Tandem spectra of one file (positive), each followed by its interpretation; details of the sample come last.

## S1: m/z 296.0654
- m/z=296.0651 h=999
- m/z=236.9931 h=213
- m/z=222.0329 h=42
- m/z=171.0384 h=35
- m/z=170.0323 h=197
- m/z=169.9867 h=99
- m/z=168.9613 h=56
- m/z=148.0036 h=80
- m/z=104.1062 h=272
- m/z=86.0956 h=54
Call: Fragments with one fitting formula: 104.1062 C5H14NO+, 86.0956 C5H12N+. Commonly read as 104.1062 (choline), 86.0956 (leucine or isoleucine immonium), though other structures fit. No formula scored well. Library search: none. Observed at 17 s.

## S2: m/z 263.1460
- m/z=260.9167 h=56
- m/z=144.0475 h=72
- m/z=137.0445 h=72 ann=C5H5N4O+
- m/z=132.1048 h=86
- m/z=132.0758 h=999 ann=C4H10N3O2+
- m/z=130.0499 h=155 ann=C5H8NO3+
- m/z=122.0707 h=64 ann=C6H8N3+
- m/z=91.0588 h=70
- m/z=90.0555 h=128 ann=C3H8NO2+
- m/z=85.0270 h=174
Call: Likely Creatine, CN(CC(=O)O)C(=N)N (C4H9N3O2, [2M+H]+). Another ion of the same compound would help confirm this. Observed at 19 s.

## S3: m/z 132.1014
- m/z=132.1013 h=928 ann=C6H14NO2+ (precursor)
- m/z=90.0545 h=185 ann=C3H8NO2+ loss of C3H6
- m/z=86.0958 h=999 ann=C5H12N+ loss of CH2O2
Call: Tentatively Leucine, CC(C)CC(N)C(=O)O or a related isomer (C6H13NO2, [M+H]+). Observed at 21 s.
Chance of each structure for C6H13NO2 [M+H]+: Leucine, CC(C)CC(N)C(=O)O, p=55%; Isoleucine, CCC(C)C(N)C(=O)O, p=6%; something else, p=39%

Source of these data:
Organism or sample type: Mus musculus
MS platform: Bruker impact HD (Q-TOF)
Study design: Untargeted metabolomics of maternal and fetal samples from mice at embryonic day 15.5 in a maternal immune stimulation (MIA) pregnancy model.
Time: embryonic day 15.5
Study: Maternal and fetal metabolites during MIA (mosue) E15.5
